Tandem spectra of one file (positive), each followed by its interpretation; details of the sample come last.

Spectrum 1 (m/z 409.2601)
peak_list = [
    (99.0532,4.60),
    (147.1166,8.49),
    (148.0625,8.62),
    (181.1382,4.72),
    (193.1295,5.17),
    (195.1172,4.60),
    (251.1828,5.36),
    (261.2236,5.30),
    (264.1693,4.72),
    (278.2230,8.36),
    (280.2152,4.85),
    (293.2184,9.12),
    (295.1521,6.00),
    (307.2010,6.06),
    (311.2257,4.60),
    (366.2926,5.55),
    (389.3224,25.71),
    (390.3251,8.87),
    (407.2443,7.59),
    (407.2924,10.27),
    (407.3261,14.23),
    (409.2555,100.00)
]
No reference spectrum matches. No formula scored well. Retention time: 4.9 min.

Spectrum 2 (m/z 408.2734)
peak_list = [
    (102.0551,12.83,"C4H8NO2+"),
    (121.1034,6.46),
    (130.0493,32.64,"C5H8NO3+"),
    (137.1341,11.00,"C10H17+"),
    (148.0601,100.00,"C5H10NO4+"),
    (149.0649,7.60),
    (149.1326,11.60,"C11H17+"),
    (163.1496,7.14,"C12H19+"),
    (177.1576,5.99),
    (187.1512,8.92),
    (233.2292,8.25),
    (243.2059,9.35),
    (261.1862,8.88,"C17H25O2+"),
    (261.2179,59.52),
    (262.2013,7.35,"C13H28NO4+"),
    (262.2294,8.29),
    (272.1526,7.10),
    (293.2197,8.42),
    (344.2596,8.37,"C22H34NO2+ loss of CH2O2 + H2O"),
    (390.2685,25.63,"C23H36NO4+ loss of H2O"),
    (391.2683,5.99),
    (408.2712,72.90,"precursor")
]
Ion C23H38NO5+, likely [M+H]+ of C23H37NO5; structure open. Retention time: 5.1 min.

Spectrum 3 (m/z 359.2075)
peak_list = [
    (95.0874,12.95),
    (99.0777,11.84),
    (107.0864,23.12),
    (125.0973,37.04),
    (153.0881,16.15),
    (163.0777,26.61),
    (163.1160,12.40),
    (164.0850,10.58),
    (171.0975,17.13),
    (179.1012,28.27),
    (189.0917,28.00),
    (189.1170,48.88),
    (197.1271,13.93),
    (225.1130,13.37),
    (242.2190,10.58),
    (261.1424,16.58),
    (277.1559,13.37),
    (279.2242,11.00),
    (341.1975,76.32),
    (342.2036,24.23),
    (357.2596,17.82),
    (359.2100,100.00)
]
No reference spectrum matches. No formula scored well. Mass differences fit H2O to 341.1975. Small ions: 107.0864 C8H11+. Retention time: 5.0 min.

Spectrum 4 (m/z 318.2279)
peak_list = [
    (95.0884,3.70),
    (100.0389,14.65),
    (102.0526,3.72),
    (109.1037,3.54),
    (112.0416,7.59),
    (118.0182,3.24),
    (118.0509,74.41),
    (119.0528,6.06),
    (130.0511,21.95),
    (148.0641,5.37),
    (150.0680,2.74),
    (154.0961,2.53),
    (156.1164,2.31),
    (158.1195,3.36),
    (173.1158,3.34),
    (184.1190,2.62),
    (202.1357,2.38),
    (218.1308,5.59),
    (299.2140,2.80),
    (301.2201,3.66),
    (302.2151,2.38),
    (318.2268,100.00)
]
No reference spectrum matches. Ranked ion formulas (unconfirmed): C16H32NO5+ (49% of fragment height). Retention time: 4.9 min.

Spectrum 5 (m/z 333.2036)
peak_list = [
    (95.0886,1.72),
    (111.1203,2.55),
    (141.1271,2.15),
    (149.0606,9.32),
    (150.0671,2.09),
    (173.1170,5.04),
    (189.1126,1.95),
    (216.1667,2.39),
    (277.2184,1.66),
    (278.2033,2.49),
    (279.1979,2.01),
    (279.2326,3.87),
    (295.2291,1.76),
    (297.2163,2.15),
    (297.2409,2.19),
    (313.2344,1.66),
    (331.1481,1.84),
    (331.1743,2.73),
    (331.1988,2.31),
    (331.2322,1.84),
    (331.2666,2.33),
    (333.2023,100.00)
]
Tentative composition C20H29O4+. This scan alone may not settle the call. Retention time: 4.9 min.

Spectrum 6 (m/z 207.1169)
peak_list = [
    (91.0554,78.27,"C7H7+"),
    (92.0609,11.27),
    (93.0683,7.35,"C7H9+"),
    (119.0886,11.90),
    (129.0218,5.16),
    (129.0711,18.47,"C10H9+ loss of C6H6"),
    (138.0579,11.27),
    (159.1019,7.35),
    (163.1120,7.82),
    (165.0734,8.61),
    (173.1053,8.92),
    (187.0314,9.70),
    (207.1162,100.00,"precursor")
]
The ion is C16H15+. This scan alone may not settle the call. Retention time: 5.0 min.

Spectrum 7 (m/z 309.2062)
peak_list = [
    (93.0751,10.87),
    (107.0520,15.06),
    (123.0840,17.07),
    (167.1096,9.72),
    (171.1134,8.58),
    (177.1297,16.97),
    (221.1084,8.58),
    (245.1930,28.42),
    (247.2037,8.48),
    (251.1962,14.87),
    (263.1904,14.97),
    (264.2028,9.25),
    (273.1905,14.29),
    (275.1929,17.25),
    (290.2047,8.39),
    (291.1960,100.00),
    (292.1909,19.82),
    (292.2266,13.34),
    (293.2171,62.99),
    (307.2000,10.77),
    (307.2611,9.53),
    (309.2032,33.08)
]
Tentative composition C18H29O4+. This scan alone may not settle the call. Some main peaks are unassigned, so the spectrum may be mixed. Retention time: 5.2 min.

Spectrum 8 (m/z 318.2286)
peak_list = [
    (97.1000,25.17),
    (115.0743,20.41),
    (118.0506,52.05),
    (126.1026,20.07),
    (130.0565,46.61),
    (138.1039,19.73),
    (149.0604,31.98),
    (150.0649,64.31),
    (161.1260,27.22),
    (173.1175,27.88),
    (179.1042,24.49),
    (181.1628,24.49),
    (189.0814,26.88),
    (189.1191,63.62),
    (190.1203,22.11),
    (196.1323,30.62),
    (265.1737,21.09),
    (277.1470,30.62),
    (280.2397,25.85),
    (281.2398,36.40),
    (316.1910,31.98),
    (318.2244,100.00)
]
Tentative composition C16H32NO5+. This scan alone may not settle the call. Some main peaks are unassigned, so the spectrum may be mixed. Retention time: 5.0 min.

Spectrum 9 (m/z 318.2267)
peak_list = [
    (84.0462,1.63),
    (88.0392,2.10),
    (95.0849,1.77),
    (100.0402,20.53,"C4H6NO2+"),
    (102.0563,2.52),
    (109.1034,1.98),
    (112.0387,8.92,"C5H6NO2+"),
    (118.0504,76.61,"C4H8NO3+"),
    (119.0502,1.99),
    (130.0503,25.76,"C5H8NO3+"),
    (131.0570,1.54),
    (148.0604,7.14,"C5H10NO4+"),
    (155.1089,2.13),
    (158.1190,4.66,"C8H16NO2+"),
    (218.1388,5.65,"C10H20NO4+"),
    (220.1607,1.61),
    (318.2269,100.00,"precursor")
]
Tentative composition C16H32NO5+. Retention time: 4.9 min.

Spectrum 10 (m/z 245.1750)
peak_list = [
    (89.0275,3.12),
    (97.1079,6.67),
    (107.0861,3.00,"C8H11+"),
    (109.1021,3.42,"C8H13+"),
    (113.0539,2.94),
    (125.0961,17.91,"C8H13O+"),
    (138.1248,3.42),
    (143.0997,3.07),
    (145.0864,3.31,"C7H13O3+"),
    (146.1141,3.07),
    (153.0942,9.08),
    (171.1035,5.65,"C9H15O3+ loss of C4H10O"),
    (173.0867,3.24),
    (185.0975,3.73),
    (185.1419,5.83),
    (189.1126,69.73,"C9H17O4+ loss of C4H8"),
    (190.1147,6.25),
    (198.1703,3.61),
    (216.0605,3.19),
    (227.1273,3.00),
    (243.0538,2.94),
    (245.1736,100.00,"precursor")
]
Ion C13H25O4+, likely [M+H]+ of C13H24O4; structure open. This scan alone may not settle the call. Retention time: 5.1 min.

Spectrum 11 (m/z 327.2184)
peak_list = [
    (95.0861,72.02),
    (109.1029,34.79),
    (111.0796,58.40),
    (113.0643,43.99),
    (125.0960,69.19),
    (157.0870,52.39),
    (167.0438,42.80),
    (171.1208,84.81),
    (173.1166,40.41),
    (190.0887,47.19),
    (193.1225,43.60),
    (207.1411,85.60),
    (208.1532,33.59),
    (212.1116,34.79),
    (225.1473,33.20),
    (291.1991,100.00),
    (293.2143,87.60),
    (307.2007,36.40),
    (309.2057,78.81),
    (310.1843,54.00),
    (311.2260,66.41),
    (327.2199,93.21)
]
Tentative composition C18H31O5+. This scan alone may not settle the call. Some main peaks are unassigned, so the spectrum may be mixed. Retention time: 5.0 min.

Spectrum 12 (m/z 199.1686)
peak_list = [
    (82.1140,7.60),
    (83.0744,8.72),
    (85.0582,9.67),
    (93.0549,9.03),
    (98.0696,19.81),
    (105.0693,8.40,"C8H9+ loss of C4H14O2"),
    (109.1021,8.40,"C8H13+ loss of C4H10O2"),
    (123.1200,6.18),
    (125.0660,10.30),
    (125.0936,9.67),
    (129.0861,22.67),
    (139.1451,10.78),
    (144.1118,6.97),
    (163.0647,9.51),
    (163.1500,53.71,"C12H19+ loss of 2 H2O"),
    (164.1565,9.03),
    (180.1104,6.50),
    (180.1367,7.60),
    (181.0875,8.08),
    (181.1577,100.00,"C12H21O+ loss of H2O"),
    (182.1585,12.36),
    (199.1693,40.89,"precursor")
]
Ion C12H23O2+, likely [M+H]+ of C12H22O2; structure open. Retention time: 4.9 min.
Ranked candidates for C12H22O2 [M+H]+: 5-Dodecanolide, CCCCCCCC1CCCC(=O)O1, p=24%; 6-hexyl-5-methyloxan-2-one, CCCCCCC1OC(=O)CCC1C, p=13%; 9-butyloxonan-2-one, CCCCC1CCCCCCC(=O)O1, p=5%; 6-hexyl-4-methyloxan-2-one, CCCCCCC1CC(C)CC(=O)O1, p=4%; 10-Methylundecan-4-olide, CC(C)CCCCCC1CCC(=O)O1, p=3%; other, p=51%

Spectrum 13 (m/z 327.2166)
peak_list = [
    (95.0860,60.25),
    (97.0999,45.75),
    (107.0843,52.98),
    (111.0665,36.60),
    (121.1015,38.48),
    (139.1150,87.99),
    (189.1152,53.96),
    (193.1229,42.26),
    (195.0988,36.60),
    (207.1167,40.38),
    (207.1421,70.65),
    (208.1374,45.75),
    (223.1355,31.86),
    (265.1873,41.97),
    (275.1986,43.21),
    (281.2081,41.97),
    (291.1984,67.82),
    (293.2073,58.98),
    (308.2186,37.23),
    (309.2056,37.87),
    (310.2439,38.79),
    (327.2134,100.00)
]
The ion is C18H31O5+. This scan alone may not settle the call. Some main peaks are unassigned, so the spectrum may be mixed. Retention time: 5.0 min.

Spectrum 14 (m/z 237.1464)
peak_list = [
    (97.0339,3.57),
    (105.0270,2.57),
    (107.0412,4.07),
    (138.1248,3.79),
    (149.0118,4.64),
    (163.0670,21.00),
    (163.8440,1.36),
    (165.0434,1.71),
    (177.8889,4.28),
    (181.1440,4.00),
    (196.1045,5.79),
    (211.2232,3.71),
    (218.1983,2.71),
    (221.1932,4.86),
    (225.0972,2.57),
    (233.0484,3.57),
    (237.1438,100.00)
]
The ion is C12H22NaO3+. This ion alone may not settle the call. Retention time: 5.2 min.

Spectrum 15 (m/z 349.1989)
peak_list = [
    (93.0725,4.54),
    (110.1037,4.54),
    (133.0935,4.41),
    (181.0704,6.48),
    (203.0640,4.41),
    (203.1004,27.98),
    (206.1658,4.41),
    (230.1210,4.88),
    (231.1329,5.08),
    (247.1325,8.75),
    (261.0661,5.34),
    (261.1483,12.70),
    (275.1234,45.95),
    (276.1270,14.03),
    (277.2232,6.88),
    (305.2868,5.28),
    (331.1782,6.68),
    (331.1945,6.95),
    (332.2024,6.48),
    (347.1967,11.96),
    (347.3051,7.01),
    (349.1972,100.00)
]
Tentative composition C20H29O5+. This scan alone may not settle the call. Retention time: 5.1 min.

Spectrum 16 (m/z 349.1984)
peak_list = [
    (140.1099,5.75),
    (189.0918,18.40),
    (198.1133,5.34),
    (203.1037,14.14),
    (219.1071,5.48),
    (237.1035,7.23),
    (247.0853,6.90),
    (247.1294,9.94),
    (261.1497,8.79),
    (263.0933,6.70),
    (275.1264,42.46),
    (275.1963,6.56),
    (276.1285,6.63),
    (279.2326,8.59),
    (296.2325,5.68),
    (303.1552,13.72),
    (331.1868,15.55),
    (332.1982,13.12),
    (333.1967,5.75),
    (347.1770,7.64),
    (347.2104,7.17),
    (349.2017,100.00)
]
Tentative composition C20H29O5+. This scan alone may not settle the call. Retention time: 5.1 min.

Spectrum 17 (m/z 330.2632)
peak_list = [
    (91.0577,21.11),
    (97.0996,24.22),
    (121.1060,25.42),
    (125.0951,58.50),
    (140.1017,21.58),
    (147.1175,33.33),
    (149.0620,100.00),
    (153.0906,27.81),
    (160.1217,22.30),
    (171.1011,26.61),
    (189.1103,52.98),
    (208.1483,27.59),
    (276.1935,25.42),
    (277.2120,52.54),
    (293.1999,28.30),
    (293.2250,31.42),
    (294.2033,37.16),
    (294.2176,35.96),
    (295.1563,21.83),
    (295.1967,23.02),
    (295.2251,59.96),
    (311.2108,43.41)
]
Tentative composition C18H36NO4+. Some main peaks are unassigned, so the spectrum may be mixed. Retention time: 5.0 min.

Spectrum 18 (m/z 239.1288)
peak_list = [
    (97.0641,3.97),
    (105.0333,23.73,"C7H5O+"),
    (105.0653,6.31),
    (106.0245,5.80),
    (107.0744,4.99),
    (109.0949,4.58),
    (113.0539,4.38),
    (117.0882,8.15),
    (127.0748,6.72,"C7H11O2+"),
    (140.1049,12.83),
    (140.1266,9.98),
    (155.0045,5.40),
    (162.9933,5.80),
    (163.0273,4.79),
    (163.0750,100.00,"C10H11O2+ loss of C3H8O2"),
    (163.1470,7.23),
    (164.0741,16.91),
    (179.1113,5.09),
    (221.1482,8.35),
    (222.9697,5.91),
    (223.1512,10.69),
    (223.1690,8.96)
]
Ion C13H19O4+, likely [M+H]+ of C13H18O4; structure open. This scan alone may not settle the call. Retention time: 5.0 min.
Ranked candidates for C13H18O4 [M+H]+: 1-(2-hydroxypropoxy)propan-2-yl benzoate, CC(O)COCC(C)OC(=O)c1ccccc1, p=30%; 3-(3-hydroxypropoxy)propyl benzoate, O=C(OCCCOCCCO)c1ccccc1, p=11%; 2-(2-hydroxypropoxy)propyl benzoate, CC(O)COC(C)COC(=O)c1ccccc1, p=5%; 1-(1-hydroxypropan-2-yloxy)propan-2-yl benzoate, CC(CO)OCC(C)OC(=O)c1ccccc1, p=5%; 2-(1-hydroxypropan-2-yloxy)propyl benzoate, CC(CO)OC(C)COC(=O)c1ccccc1, p=3%; other, p=46%

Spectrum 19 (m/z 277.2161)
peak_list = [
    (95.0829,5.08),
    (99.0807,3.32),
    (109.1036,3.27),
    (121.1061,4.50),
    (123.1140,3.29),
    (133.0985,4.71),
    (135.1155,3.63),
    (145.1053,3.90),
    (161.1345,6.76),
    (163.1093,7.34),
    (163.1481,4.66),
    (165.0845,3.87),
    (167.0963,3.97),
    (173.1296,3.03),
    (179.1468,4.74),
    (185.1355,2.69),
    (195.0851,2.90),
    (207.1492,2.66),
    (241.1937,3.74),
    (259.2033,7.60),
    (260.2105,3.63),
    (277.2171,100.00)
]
The ion is C18H29O2+. Retention time: 5.1 min.

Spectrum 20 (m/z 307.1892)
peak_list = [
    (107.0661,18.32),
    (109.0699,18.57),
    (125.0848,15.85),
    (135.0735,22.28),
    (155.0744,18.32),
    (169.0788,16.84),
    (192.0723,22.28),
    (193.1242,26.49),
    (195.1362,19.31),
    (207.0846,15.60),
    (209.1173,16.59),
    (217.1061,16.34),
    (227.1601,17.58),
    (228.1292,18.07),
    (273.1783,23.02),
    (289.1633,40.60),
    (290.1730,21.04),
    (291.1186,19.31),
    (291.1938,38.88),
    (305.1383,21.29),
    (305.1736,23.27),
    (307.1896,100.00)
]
Tentative composition C18H27O4+. This scan alone may not settle the call. Retention time: 5.0 min.

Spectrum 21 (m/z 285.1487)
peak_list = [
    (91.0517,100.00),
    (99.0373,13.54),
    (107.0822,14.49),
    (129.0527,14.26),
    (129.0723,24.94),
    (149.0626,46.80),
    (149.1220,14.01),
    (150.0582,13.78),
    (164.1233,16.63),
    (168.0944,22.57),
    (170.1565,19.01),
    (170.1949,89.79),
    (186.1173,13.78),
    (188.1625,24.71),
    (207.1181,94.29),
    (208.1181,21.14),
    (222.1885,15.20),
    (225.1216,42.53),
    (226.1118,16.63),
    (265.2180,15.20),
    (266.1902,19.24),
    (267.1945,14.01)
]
Tentative composition C18H21O3+. This scan alone may not settle the call. Some main peaks are unassigned, so the spectrum may be mixed. Retention time: 5.0 min.

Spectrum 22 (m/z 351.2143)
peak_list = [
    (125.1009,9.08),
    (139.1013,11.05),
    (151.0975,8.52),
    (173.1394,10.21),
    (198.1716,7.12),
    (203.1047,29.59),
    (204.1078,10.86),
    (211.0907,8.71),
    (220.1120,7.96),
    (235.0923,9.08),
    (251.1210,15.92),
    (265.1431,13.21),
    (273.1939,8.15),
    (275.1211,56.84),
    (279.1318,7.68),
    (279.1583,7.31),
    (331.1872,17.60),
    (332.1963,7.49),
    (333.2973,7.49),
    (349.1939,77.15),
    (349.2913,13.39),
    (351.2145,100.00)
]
Tentative composition C20H31O5+. This scan alone may not settle the call. Retention time: 5.0 min.

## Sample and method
Organism or sample type: Homo sapiens
Instrument: maXis
Clinical group: deceased
Material: skin swab
Method: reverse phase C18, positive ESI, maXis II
Treatment: decomposition of donor body outdoors
Extract: 80% methanol
Data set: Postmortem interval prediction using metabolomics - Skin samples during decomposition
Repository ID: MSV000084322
